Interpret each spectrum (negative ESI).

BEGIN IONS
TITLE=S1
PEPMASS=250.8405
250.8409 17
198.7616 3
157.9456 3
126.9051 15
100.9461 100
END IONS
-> Reads as inorganic or metal-containing ion. Observed at 49.8 min. Energy setting: 37.

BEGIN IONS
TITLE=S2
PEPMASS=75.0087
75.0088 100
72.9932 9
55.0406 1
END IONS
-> Composition C2H3O3-; not identified further. This scan alone may not settle the call. Observed at 49.9 min. Energy setting: 37.

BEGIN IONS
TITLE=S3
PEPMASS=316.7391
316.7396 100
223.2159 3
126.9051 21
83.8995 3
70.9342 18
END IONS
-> Reads as inorganic or metal-containing ion. Observed at 49.9 min. Energy setting: 37.

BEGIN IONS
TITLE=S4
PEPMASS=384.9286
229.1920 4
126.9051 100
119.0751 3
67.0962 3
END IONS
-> Reads as inorganic or metal-containing ion. Observed at 49.9 min. Energy setting: 37.

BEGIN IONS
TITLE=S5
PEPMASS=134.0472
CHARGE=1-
134.0471 100 precursor
107.0362 40 C4H3N4- (HCN lost)
92.0255 7 C4H2N3- (CH2N2 lost)
70.7450 19
70.7408 5
68.5354 3
66.5702 3
50.6100 3
END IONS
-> [M-H]- of C5H5N5: Adenine, Nc1nc[nH]c2ncnc1-2. Observed at 49.9 min. Energy setting: 37.
Chance of each structure for C5H5N5 [M-H]-: Adenine, Nc1nc[nH]c2ncnc1-2: 0.95 | other: 0.05

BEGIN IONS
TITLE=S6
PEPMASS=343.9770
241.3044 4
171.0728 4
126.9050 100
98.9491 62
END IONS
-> Reads as inorganic or metal-containing ion. Observed at 49.9 min. Energy setting: 37.

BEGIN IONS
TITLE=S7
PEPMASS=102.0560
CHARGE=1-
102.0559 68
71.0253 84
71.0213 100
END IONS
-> Best ion formula, uncertain: C4H8NO2-. Possibly formed in the source. Some main peaks are unassigned, so the spectrum may be mixed. Observed at 50.0 min. Energy setting: 37.

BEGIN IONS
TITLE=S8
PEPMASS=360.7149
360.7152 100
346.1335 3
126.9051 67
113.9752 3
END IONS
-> Reads as inorganic or metal-containing ion. This scan alone may not settle the call. Observed at 50.0 min. Energy setting: 37.

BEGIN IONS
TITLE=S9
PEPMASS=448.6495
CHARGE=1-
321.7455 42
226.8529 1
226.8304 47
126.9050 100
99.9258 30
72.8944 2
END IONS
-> Reads as inorganic or metal-containing ion. Observed at 50.0 min. Energy setting: 37.

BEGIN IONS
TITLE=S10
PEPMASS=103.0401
98.9903 20
85.3335 21
74.6396 17
59.0137 100 C2H3O2- (C2H4O lost)
50.8635 17
END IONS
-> Composition C4H7O3-; not identified further. This scan alone may not settle the call. Observed at 50.0 min. Energy setting: 37.

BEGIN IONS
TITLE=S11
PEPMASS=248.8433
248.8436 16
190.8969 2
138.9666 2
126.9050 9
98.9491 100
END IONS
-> Reads as inorganic or metal-containing ion. Observed at 50.0 min. Energy setting: 37.

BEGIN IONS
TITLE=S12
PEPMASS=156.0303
156.0305 100 precursor
96.9933 6 C4HO3- (C2H5NO lost)
84.0462 6 C4H6NO- (C2O3 lost)
56.0408 5
END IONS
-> Likely formula C6H7NO4 ([M-H]-, ion C6H6NO4-). Observed at 50.1 min. Energy setting: 37.
Chance of each structure for C6H7NO4 [M-H]-: 4,6-dioxopiperidine-2-carboxylic acid, O=C1CC(=O)NC(C(=O)O)C1: 0.07 | N-(2-hydroxy-5-oxofuran-2-yl)acetamide, CC(=O)NC1(O)C=CC(=O)O1: 0.05 | 2-oxo-2-(3-oxopyrrolidin-1-yl)acetic acid, O=C1CCN(C(=O)C(=O)O)C1: 0.04 | O=CN1CCC(=O)C1C(=O)O (in silico): 0.03 | other: 0.81

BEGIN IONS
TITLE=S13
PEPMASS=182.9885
112.9857 100 C2F3O2- (CHF3 lost)
91.0324 1
68.9958 75 CF3-
52.9534 1
END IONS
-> Best ion formula, uncertain: C3HF6O2-. Observed at 50.1 min. Energy setting: 37.

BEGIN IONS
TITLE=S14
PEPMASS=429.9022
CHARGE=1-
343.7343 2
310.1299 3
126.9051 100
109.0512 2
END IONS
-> Reads as inorganic or metal-containing ion. Observed at 50.1 min. Energy setting: 37.

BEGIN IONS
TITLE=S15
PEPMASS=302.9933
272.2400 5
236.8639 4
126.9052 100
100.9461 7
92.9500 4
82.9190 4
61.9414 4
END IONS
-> Reads as inorganic or metal-containing ion. Observed at 50.1 min. Energy setting: 37.

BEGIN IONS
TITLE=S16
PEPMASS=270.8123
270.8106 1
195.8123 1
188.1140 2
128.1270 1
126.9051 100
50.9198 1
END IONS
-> Reads as inorganic or metal-containing ion. Observed at 50.1 min. Energy setting: 37.

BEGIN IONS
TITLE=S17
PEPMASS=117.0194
117.0207 70 precursor
73.0295 100 C3H5O2- (CO2 lost)
69.9849 6
END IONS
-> Composition C4H5O4-; not identified further. This scan alone may not settle the call. Observed at 50.2 min. Energy setting: 37.

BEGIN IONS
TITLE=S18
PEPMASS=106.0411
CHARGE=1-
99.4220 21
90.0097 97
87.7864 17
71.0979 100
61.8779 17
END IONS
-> Composition C5H4N3-; not identified further. This scan alone may not settle the call. Some main peaks are unassigned, so the spectrum may be mixed. Observed at 50.2 min. Energy setting: 37.

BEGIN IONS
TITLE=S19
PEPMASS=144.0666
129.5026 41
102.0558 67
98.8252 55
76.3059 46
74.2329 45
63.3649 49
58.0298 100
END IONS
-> Tentatively 4-acetamidobutanoate, CC(=O)NCCCC(=O)O (C6H11NO3, [M-H]-). Observed at 50.2 min. Energy setting: 37.

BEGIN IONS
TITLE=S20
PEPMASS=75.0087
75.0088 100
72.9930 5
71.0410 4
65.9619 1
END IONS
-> Likely formula C2H4O3 ([M-H]-, ion C2H3O3-). Observed at 50.3 min. Energy setting: 37.

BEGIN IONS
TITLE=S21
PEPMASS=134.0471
134.0471 100 precursor
107.0365 28 C4H3N4- (HCN lost)
92.0253 13 C4H2N3- (CH2N2 lost)
91.9135 2
END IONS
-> Tentatively Adenine, Nc1nc[nH]c2ncnc1-2 (C5H5N5, [M-H]-). Observed at 50.3 min. Energy setting: 37.
Chance of each structure for C5H5N5 [M-H]-: Adenine, Nc1nc[nH]c2ncnc1-2: 0.60 | 1H-Pyrazolo[3,4-d]pyrimidin-4-amine, Nc1ncnc2[nH]ncc12: 0.16 | other: 0.24

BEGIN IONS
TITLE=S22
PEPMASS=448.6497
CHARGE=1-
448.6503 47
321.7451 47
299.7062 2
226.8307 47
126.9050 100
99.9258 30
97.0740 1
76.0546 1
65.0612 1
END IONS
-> Reads as inorganic or metal-containing ion. Observed at 50.4 min. Energy setting: 37.

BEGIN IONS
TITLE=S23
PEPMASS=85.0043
85.0044 100 precursor
73.6051 1
70.2116 1
65.0158 1
64.4089 1
57.9932 6 CNO2- (HCN lost)
50.1506 1
END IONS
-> Likely formula C2H2N2O2 ([M-H]-, ion C2HN2O2-). Observed at 50.4 min. Energy setting: 37.

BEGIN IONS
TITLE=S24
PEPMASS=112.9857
72.4998 2
68.9957 100 CF3- (CO2 lost)
END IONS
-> Likely Trifluoroacetic acid, O=C(O)C(F)(F)F (C2HF3O2, [M-H]-). This scan alone may not settle the call. Observed at 50.4 min. Energy setting: 37.
Chance of each structure for C2HF3O2 [M-H]-: Trifluoroacetic acid, O=C(O)C(F)(F)F: 0.77 | other: 0.23

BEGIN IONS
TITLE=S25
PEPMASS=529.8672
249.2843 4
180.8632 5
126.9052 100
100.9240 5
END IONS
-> Reads as inorganic or metal-containing ion. Observed at 50.5 min. Energy setting: 37.

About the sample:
Organism: Mus musculus
Acquired on: Thermo Q Exactive Plus Orbitrap
Sample metadata: material: primary hepatocytes; genotype: GLS2 knockout; time: 60 min after glutamine; treatment: 5 mM glutamine resupply after glutamine-free medium; chromatography: Other; HILICpak VT50 2D column (150 mm x 2.0 mm, 5 µm particle size, Shodex, Japan)
Project: GLS2KO vs WT mouse hepatocytes
